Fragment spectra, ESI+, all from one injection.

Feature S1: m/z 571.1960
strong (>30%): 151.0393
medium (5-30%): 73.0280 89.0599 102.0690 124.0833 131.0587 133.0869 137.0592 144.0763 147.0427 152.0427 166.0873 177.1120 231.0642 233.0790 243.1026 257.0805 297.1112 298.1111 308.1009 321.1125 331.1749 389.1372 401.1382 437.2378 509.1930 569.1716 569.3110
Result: Low-mass fragments fit 89.0599 C4H9O2+, 73.0280 C3H5O2+. Commonly read as 89.0599 (polyethylene glycol unit), though other structures fit. Retention time: 194 s.

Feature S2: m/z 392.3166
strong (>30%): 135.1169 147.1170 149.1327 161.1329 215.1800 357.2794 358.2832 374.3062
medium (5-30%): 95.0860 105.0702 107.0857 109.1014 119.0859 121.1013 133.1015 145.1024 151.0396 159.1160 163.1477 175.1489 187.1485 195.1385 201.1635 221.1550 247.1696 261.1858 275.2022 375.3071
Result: [M+H]+ of C24H41NO3; a weak lead is CC(CCC(=O)O)C1CCC2C3C(O)CC4CC(N)CCC4(C)C3CCC12C or something close to it. Likely class: Steroids and steroid derivatives. Retention time: 196 s.
Assigned peaks: 95.0860 C7H11+; 105.0702 C8H9+; 107.0857 C8H11+; 109.1014 C8H13+; 119.0859 C9H11+; 121.1013 C9H13+; 133.1015 C10H13+; 135.1169 C10H15+; 145.1024 C11H13+; 147.1170 C11H15+; 149.1327 C11H17+; 151.0396 C8H7O3+; 161.1329 C12H17+; 163.1477 C12H19+; 175.1489 C13H19+; 187.1485 C14H19+; 195.1385 C12H19O2+; 201.1635 C15H21+; 215.1800 C16H23+; 247.1696 C16H23O2+; 261.1858 C17H25O2+; 357.2794 C24H37O2+ (loss of H2O + NH3); 374.3062 C24H40NO2+ (loss of H2O)
Candidates for C24H41NO3 [M+H]+, with the chance of each: CC(CCC(=O)O)C1CCC2C3C(O)CC4CC(N)CCC4(C)C3CCC12C, p=0.12; CC(CCC(=O)O)C1CCC2C3CCC4CC(N)CCC4(C)C3CC(O)C12C, p=0.08; none of these, p=0.80

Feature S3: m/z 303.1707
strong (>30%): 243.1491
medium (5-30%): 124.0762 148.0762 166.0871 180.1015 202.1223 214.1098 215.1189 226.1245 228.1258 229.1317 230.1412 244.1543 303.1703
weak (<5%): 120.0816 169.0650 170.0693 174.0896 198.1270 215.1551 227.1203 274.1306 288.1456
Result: [M+H]+ of C17H22N2O3; a weak lead is CCC1=C(C)C(=O)NC1=Cc1[nH]c(C)c(CCC(=O)O)c1C or something close to it. Retention time: 198 s.
Assigned peaks: 124.0762 C7H10NO+; 148.0762 C9H10NO+; 166.0871 C9H12NO2+; 180.1015 C10H14NO2+; 202.1223 C13H16NO+; 215.1189 C13H15N2O+ (loss of C4H8O2); 215.1551 C14H19N2+ (loss of C3H4O3); 230.1412 C14H18N2O+•; 243.1491 C15H19N2O+ (loss of C2H4O2); 303.1703 precursor
Candidates for C17H22N2O3 [M+H]+, with the chance of each: CCC1=C(C)C(=O)NC1=Cc1[nH]c(C)c(CCC(=O)O)c1C, p=0.20; CCC1=C(CC)C(=Cc2[nH]cc(CCC(=O)O)c2C)NC1=O, p=0.04; CCC1=C(C)C(=O)NC1=Cc1cc(C)c(CCCC(=O)O)[nH]1, p=0.03; none of these, p=0.73

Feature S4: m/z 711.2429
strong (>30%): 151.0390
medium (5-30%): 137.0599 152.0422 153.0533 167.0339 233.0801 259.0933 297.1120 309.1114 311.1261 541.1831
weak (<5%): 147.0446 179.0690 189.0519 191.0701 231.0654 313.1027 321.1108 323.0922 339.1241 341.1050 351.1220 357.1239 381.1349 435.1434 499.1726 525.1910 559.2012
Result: Best ion formula, uncertain: C40H39O12+. Retention time: 198 s.
Assigned peaks: 137.0599 C8H9O2+; 151.0390 C8H7O3+; 167.0339 C8H7O4+; 191.0701 C11H11O3+; 231.0654 C13H11O4+; 297.1120 C18H17O4+; 313.1027 C25H13+; 435.1434 C25H23O7+

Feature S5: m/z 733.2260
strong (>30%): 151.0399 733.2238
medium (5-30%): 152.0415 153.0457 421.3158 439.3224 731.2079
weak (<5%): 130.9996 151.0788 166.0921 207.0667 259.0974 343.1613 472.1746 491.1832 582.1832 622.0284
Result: Best ion formula, uncertain: C40H38NaO12+. Another ion of the same compound would help confirm this. Retention time: 201 s.

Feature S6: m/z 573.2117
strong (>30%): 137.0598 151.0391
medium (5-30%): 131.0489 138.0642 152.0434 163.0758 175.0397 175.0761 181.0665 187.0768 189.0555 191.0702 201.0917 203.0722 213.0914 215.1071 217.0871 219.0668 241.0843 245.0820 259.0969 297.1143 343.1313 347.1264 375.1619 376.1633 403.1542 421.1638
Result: Best ion formula, uncertain: C33H33O9+. Retention time: 207 s.
Assigned peaks: 131.0489 C9H7O+; 137.0598 C8H9O2+; 151.0391 C8H7O3+; 163.0758 C10H11O2+; 175.0397 C10H7O3+; 175.0761 C11H11O2+; 189.0555 C11H9O3+; 191.0702 C11H11O3+; 201.0917 C13H13O2+; 213.0914 C14H13O2+; 215.1071 C14H15O2+; 217.0871 C13H13O3+; 245.0820 C14H13O4+; 259.0969 C15H15O4+; 403.1542 C25H23O5+; 421.1638 C25H25O6+

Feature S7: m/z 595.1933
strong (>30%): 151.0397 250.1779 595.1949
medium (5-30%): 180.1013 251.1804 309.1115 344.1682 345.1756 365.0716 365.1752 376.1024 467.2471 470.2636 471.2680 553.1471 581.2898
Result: Best ion formula, uncertain: C33H32NaO9+. Another ion of the same compound would help confirm this. Retention time: 208 s.

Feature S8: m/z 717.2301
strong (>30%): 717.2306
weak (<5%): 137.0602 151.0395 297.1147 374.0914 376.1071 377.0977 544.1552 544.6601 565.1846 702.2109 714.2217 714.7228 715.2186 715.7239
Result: Composition C40H38NaO11+; not identified further. Another ion of the same compound would help confirm this. Retention time: 209 s.

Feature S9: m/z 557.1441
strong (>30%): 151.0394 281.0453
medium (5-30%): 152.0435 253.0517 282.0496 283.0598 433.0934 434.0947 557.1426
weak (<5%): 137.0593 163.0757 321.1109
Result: C31H25O10+; most likely C31H24O10 as [M+H]+. No structure assigned. Retention time: 210 s.
Assigned peaks: 151.0394 C8H7O3+; 281.0453 C16H9O5+; 283.0598 C16H11O5+; 433.0934 C24H17O8+; 557.1426 precursor

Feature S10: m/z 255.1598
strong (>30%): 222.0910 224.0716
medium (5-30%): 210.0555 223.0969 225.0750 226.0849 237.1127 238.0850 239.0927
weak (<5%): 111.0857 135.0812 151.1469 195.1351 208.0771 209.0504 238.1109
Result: Composition C14H23O4+; not identified further. A better scan would help confirm this. Much of the strong signal is not assigned to this ion. Retention time: 211 s.

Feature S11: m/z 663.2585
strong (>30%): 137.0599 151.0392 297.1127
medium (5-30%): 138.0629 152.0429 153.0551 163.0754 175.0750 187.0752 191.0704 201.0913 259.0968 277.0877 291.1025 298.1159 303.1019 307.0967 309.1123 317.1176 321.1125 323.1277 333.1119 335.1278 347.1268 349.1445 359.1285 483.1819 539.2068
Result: Best ion formula, uncertain: C40H39O9+. Retention time: 217 s.
Assigned peaks: 137.0599 C8H9O2+; 151.0392 C8H7O3+; 153.0551 C8H9O3+; 163.0754 C10H11O2+; 175.0750 C11H11O2+; 187.0752 C12H11O2+; 191.0704 C11H11O3+; 201.0913 C13H13O2+; 259.0968 C15H15O4+; 291.1025 C19H15O3+; 297.1127 C18H17O4+; 303.1019 C20H15O3+; 307.0967 C19H15O4+; 309.1123 C19H17O4+; 317.1176 C21H17O3+; 321.1125 C20H17O4+; 323.1277 C20H19O4+; 333.1119 C21H17O4+; 335.1278 C21H19O4+; 349.1445 C22H21O4+; 359.1285 C23H19O4+; 483.1819 C30H27O6+; 539.2068 C33H31O7+

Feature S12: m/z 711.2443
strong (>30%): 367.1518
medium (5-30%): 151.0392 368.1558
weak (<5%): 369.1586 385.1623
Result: Ranked ion formulas (unconfirmed): C26H44N2NaO19+, score 0.38. Retention time: 221 s.

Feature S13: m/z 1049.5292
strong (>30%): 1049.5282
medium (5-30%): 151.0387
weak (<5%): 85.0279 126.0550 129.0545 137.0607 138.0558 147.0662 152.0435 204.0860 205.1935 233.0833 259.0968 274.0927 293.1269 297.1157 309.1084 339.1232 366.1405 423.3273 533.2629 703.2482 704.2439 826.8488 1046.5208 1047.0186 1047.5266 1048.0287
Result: Composition C52H82NaO20+; not identified further. Another ion of the same compound would help confirm this. Retention time: 224 s.

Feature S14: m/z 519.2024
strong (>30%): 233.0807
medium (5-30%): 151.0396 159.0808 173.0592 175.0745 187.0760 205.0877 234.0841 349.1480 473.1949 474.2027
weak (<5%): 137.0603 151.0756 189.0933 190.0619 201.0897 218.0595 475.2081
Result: Best ion formula, uncertain: C30H31O8+. Retention time: 226 s.
Assigned peaks: 137.0603 C8H9O2+; 151.0396 C8H7O3+; 159.0808 C11H11O+; 173.0592 C11H9O2+; 187.0760 C12H11O2+; 233.0807 C13H13O4+

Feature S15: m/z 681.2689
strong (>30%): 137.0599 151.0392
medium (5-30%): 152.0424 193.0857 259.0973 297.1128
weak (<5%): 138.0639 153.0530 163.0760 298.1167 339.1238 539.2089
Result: Tentatively Ramonanin B, (rel)-, C=C1C(c2ccc(O)c(OC)c2)OC(c2ccc(O)c(OC)c2)C12CCC1=C(C2)C(c2ccc(O)c(OC)c2)OC1c1ccc(O)c(OC)c1 (C40H40O10, [M+H]+). Retention time: 229 s.
Assigned peaks: 137.0599 C8H9O2+; 151.0392 C8H7O3+; 163.0760 C10H11O2+; 193.0857 C11H13O3+; 259.0973 C15H15O4+; 297.1128 C18H17O4+
Candidates for C40H40O10 [M+H]+, with the chance of each: Ramonanin B, (rel)-, C=C1C(c2ccc(O)c(OC)c2)OC(c2ccc(O)c(OC)c2)C12CCC1=C(C2)C(c2ccc(O)c(OC)c2)OC1c1ccc(O)c(OC)c1, p=0.69; none of these, p=0.31

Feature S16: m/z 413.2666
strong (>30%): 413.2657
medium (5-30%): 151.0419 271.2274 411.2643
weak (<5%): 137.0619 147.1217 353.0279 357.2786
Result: Composition C24H38NaO4+; not identified further. A better scan would help confirm this. Retention time: 229 s.

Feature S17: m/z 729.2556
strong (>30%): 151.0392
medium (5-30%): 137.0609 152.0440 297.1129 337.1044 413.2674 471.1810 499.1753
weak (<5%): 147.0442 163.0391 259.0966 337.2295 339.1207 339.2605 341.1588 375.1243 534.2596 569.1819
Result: C40H41O13+; most likely C40H40O13 as [M+H]+. No structure assigned. Retention time: 239 s.
Assigned peaks: 137.0609 C8H9O2+; 147.0442 C9H7O2+; 151.0392 C8H7O3+; 163.0391 C9H7O3+; 259.0966 C15H15O4+; 297.1129 C18H17O4+; 471.1810 C29H27O6+; 499.1753 C30H27O7+

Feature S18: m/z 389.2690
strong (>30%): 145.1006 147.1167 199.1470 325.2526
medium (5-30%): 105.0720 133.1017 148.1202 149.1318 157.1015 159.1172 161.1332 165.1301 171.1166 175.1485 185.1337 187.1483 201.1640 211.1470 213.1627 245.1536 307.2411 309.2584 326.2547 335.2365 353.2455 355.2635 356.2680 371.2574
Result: Tentatively 3,12-Diketocholanic acid, CC(CCC(=O)O)C1CCC2C3CCC4CC(=O)CCC4(C)C3CC(=O)C12C (C24H36O4, [M+H]+). Likely class: Steroids and steroid derivatives. Retention time: 244 s.
Assigned peaks: 133.1017 C10H13+; 145.1006 C11H13+; 147.1167 C11H15+; 149.1318 C11H17+; 157.1015 C12H13+; 159.1172 C12H15+; 161.1332 C12H17+; 171.1166 C13H15+; 175.1485 C13H19+; 185.1337 C14H17+; 187.1483 C14H19+; 201.1640 C15H21+; 245.1536 C16H21O2+; 309.2584 C23H33+ (loss of CH4O4); 325.2526 C23H33O+ (loss of CH2O2 + H2O); 335.2365 C24H31O+ (loss of 3 H2O); 371.2574 C24H35O3+ (loss of H2O)
Candidates for C24H36O4 [M+H]+, with the chance of each: 3,12-Diketocholanic acid, CC(CCC(=O)O)C1CCC2C3CCC4CC(=O)CCC4(C)C3CC(=O)C12C, p=0.67; 7,12-Dioxo-5beta-cholan-24-oic acid, CC(CCC(=O)O)C1CCC2C3C(=O)CC4CCCCC4(C)C3CC(=O)C12C, p=0.03; none of these, p=0.30

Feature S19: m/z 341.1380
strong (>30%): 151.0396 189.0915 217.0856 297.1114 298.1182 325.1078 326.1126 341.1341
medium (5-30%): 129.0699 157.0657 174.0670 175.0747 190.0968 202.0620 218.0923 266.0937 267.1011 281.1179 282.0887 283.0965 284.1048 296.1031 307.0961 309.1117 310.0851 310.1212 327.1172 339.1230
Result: Tentatively alpha-guaiaconic acid, COc1cc(-c2oc(-c3ccc(O)c(OC)c3)c(C)c2C)ccc1O (C20H20O5, [M+H]+). Retention time: 244 s.
Assigned peaks: 129.0699 C10H9+; 151.0396 C8H7O3+; 157.0657 C11H9O+; 174.0670 C11H10O2+•; 175.0747 C11H11O2+; 189.0915 C12H13O2+; 217.0856 C13H13O3+; 267.1011 C17H15O3+ (loss of C3H6O2); 281.1179 C18H17O3+ (loss of C2H4O2); 282.0887 C17H14O4+•; 283.0965 C17H15O4+ (loss of C3H6O); 307.0961 C19H15O4+ (loss of CH6O); 309.1117 C19H17O4+ (loss of CH4O); 310.1212 C19H18O4+•; 325.1078 C19H17O5+ (loss of CH4)
Candidates for C20H20O5 [M+H]+, with the chance of each: alpha-guaiaconic acid, COc1cc(-c2oc(-c3ccc(O)c(OC)c3)c(C)c2C)ccc1O, p=0.65; COc1ccc(-c2oc(-c3ccc(OC)c(O)c3)c(C)c2C)cc1O, p=0.08; COC=Cc1cc(OC)c2oc(-c3ccc(O)c(OC)c3)c(C)c2c1, p=0.06; COc1cc(-c2oc(C)c(-c3ccc(O)c(OC)c3)c2C)ccc1O, p=0.04; none of these, p=0.17
